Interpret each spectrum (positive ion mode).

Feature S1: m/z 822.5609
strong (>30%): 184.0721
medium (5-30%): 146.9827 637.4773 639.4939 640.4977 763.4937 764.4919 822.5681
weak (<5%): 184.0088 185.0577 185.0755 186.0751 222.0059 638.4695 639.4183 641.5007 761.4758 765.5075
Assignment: Ion formula probably C46H81NO9P+. A better scan would help confirm this. tR 8.1 min.

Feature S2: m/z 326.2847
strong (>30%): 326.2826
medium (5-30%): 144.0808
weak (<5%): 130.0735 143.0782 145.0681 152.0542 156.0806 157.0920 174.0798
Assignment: Tentative formulas, best first: C23H36N+, score 0.17. tR 8.1 min.

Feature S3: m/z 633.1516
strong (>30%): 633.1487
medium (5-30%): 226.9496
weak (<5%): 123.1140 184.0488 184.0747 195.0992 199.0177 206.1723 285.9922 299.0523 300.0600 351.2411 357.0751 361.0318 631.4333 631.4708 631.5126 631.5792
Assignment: Reads as siloxane background ion. A better scan would help confirm this. tR 8.1 min.

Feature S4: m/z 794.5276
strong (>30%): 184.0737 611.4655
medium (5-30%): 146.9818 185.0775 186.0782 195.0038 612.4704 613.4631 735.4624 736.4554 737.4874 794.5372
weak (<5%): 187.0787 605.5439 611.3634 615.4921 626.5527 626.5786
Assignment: Ion formula probably C42H78NNaO9P+. This ion alone may not settle the call. tR 8.3 min.

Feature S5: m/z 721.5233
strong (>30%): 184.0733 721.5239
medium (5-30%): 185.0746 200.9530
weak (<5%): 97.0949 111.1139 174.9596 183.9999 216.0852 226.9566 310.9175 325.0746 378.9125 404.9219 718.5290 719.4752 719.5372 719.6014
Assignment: Ion formula probably C41H74N2O6P+. A better scan would help confirm this. tR 8.4 min.

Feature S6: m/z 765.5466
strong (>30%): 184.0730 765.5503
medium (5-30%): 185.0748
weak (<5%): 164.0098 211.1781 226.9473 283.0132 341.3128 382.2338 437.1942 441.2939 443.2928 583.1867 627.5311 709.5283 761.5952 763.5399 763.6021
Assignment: Likely the lipid SM 38:6;O3 (C43H77N2O7P, [M+H]+). tR 8.5 min.

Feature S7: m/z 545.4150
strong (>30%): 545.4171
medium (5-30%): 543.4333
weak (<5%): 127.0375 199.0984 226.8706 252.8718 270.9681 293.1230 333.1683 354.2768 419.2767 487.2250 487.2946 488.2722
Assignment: Ion formula probably C32H58NaO5+. A better scan would help confirm this. tR 8.5 min.

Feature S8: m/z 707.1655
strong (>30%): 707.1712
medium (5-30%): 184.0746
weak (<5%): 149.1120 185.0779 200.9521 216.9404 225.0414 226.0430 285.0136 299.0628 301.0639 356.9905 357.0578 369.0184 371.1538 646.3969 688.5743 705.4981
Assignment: Reads as siloxane background ion. A better scan would help confirm this. tR 8.6 min.

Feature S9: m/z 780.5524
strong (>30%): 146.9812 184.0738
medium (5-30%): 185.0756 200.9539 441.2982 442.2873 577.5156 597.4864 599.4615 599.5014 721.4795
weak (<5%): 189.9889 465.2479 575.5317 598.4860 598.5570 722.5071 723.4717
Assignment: Peaks explained: 721.4795 C41H70O8P+, 599.5014 C39H67O4+, 442.2873 C20H45NO7P+. Likely the lipid PC 36:5 (C44H78NO8P, [M+H]+). tR 8.6 min.

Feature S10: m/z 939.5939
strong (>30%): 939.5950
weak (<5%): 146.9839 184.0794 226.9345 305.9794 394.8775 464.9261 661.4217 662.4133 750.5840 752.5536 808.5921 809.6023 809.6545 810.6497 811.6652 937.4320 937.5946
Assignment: Ion formula probably C51H88O13P+. A better scan would help confirm this. tR 8.6 min.

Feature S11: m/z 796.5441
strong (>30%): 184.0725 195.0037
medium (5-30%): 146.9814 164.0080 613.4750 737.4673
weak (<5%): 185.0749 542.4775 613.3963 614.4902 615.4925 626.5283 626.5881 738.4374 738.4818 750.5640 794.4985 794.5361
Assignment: Peaks explained: 737.4673 C41H70O9P+, 626.5881 C42H76NO2+, 195.0037 C5H8O6P+, 184.0725 C5H15NO4P+. Likely formula C44H78NO9P ([M+H]+, ion C44H79NO9P+). tR 8.7 min.

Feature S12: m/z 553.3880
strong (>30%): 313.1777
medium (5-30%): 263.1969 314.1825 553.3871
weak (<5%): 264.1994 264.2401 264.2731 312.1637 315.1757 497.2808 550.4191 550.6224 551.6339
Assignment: Likely formula C30H58O5S ([M+Na]+, ion C30H58NaO5S+). tR 8.9 min.
Possible structures for C30H58O5S [M+Na]+ (probability): Didodecyl 3,3'-sulphinylbispropionate, CCCCCCCCCCCCOC(=O)CC[S+]([O-])CCC(=O)OCCCCCCCCCCCC: 0.37; not listed: 0.63

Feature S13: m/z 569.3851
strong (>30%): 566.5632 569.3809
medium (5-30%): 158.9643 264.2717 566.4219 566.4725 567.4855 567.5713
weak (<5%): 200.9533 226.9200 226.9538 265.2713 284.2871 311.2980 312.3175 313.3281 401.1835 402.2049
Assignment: Ion formula probably C33H54NaO6+. This ion alone may not settle the call. tR 8.9 min.

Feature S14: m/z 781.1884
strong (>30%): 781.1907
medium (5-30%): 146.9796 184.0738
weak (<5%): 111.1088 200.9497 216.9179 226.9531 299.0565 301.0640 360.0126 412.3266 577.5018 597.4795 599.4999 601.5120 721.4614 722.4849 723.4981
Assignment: Reads as siloxane background ion. A better scan would help confirm this. tR 9.0 min.

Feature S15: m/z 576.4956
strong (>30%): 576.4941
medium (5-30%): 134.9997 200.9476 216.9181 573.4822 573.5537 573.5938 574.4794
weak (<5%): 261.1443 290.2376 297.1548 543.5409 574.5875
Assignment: The ion is C34H67NNaO4+. This ion alone may not settle the call. tR 9.1 min.

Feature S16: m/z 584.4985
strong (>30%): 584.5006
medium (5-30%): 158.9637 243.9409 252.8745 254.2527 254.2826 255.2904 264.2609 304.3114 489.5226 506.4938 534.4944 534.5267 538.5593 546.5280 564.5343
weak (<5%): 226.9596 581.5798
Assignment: Ion formula probably C38H66NO3+. A better scan would help confirm this. tR 9.1 min.

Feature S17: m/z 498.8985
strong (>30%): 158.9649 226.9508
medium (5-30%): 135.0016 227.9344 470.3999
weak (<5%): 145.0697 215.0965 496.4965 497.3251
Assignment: Reads as inorganic or metal-containing ion. tR 9.1 min.

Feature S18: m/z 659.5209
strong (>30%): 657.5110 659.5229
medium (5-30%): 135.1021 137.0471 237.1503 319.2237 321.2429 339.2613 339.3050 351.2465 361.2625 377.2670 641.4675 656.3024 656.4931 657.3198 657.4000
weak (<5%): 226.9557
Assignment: The ion is C39H72NaO6+. A better scan would help confirm this. tR 9.2 min.

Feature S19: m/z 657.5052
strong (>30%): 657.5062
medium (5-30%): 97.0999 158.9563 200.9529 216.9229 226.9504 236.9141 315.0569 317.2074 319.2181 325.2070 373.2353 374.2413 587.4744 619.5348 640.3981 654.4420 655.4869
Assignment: Ion formula probably C39H70NaO6+. A better scan would help confirm this. tR 9.3 min.

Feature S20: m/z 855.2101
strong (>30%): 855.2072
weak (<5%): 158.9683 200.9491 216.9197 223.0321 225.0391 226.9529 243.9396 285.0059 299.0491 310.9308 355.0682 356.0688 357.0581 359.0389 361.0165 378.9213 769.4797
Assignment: Ion formula probably C42H40NaO18+. A better scan would help confirm this. tR 9.3 min.

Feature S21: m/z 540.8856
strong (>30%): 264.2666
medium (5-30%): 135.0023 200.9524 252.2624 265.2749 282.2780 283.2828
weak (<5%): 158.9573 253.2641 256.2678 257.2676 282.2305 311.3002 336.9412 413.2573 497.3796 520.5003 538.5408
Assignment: Reads as inorganic or metal-containing ion. A better scan would help confirm this. tR 9.4 min.

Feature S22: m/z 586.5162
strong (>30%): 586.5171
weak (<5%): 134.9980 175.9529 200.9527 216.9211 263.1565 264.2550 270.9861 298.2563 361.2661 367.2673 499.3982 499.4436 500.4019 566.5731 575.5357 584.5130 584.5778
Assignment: Ion formula probably C38H68NO3+. A better scan would help confirm this. tR 9.4 min.

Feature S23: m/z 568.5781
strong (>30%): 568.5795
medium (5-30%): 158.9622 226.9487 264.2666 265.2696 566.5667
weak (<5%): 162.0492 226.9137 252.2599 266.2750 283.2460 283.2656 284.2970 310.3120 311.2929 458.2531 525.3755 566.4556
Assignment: Reads as inorganic or metal-containing ion. tR 9.4 min.

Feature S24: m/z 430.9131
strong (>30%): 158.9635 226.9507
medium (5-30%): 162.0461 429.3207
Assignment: Reads as inorganic or metal-containing ion. tR 9.5 min.

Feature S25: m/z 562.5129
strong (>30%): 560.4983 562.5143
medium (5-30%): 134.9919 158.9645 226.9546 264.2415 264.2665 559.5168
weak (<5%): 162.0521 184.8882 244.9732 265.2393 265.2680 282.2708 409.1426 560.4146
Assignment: The ion is C36H68NO3+. A better scan would help confirm this. tR 9.6 min.

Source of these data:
Source given for the study: animalia
Instrument: maXis
Preparation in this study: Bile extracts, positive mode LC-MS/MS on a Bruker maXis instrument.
Method: positive mode LC-MS/MS, maXis
Material: bile
Project: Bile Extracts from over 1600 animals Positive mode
Keywords: Bile Acids, Animals, Bile Salts
